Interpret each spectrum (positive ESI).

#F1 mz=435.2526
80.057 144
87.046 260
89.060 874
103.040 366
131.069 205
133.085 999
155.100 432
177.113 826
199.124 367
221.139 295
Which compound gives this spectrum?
Small ions: 103.040 C4H7O3+, 89.060 C4H9O2+. Possible markers: 89.060 (polyethylene glycol unit). It comes off at 206 s.

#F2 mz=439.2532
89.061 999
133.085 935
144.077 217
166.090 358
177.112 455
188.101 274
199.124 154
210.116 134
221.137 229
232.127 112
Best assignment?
Ion formula probably C20H39O10+. This ion alone may not settle the call. Estimated probability 0.83. It comes off at 204 s.
Annotated peaks: 177.112 = C8H17O4+; 133.085 = C6H13O3+; 89.061 = C4H9O2+

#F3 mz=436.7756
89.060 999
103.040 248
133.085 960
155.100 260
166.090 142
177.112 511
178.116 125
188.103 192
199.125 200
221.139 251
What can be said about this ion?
Small ions: 103.040 C4H7O3+, 89.060 C4H9O2+. Possible markers: 89.060 (polyethylene glycol unit). It comes off at 205 s.

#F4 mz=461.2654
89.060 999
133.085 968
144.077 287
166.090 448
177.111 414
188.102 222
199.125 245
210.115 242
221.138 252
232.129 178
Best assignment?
Small ions: 144.077 C5H10N3O2+, 89.060 C4H9O2+. Possible markers: 89.060 (polyethylene glycol unit). It comes off at 206 s.

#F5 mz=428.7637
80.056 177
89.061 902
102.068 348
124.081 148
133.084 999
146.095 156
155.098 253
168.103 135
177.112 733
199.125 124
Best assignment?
No confident match or formula. It comes off at 205 s.

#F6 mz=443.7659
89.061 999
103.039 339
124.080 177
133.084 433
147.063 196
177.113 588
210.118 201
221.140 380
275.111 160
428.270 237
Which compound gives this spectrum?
Small ions: 103.039 C4H7O3+. It comes off at 206 s.

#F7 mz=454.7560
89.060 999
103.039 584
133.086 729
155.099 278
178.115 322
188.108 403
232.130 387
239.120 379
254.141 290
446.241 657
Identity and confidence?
Small ions: 103.039 C4H7O3+, 89.060 C4H9O2+. Possible markers: 89.060 (polyethylene glycol unit). It comes off at 206 s.

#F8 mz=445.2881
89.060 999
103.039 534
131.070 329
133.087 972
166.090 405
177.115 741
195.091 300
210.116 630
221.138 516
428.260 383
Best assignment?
Small ions: 133.087 C6H13O3+, 103.039 C4H7O3+, 89.060 C4H9O2+. Possible markers: 133.087 (polyethylene glycol unit), 89.060 (polyethylene glycol unit). It comes off at 205 s.

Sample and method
Organism: Homo sapiens
Mass spectrometer: maXis impact HD
Preparation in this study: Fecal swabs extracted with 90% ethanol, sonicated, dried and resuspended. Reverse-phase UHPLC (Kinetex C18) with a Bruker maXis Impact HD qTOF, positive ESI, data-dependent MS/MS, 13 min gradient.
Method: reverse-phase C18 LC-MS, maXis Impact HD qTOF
Extract: 90% ethanol-water
Material: stool (fecal swab)
Study: American Gut Phase 1 - Metabolomics
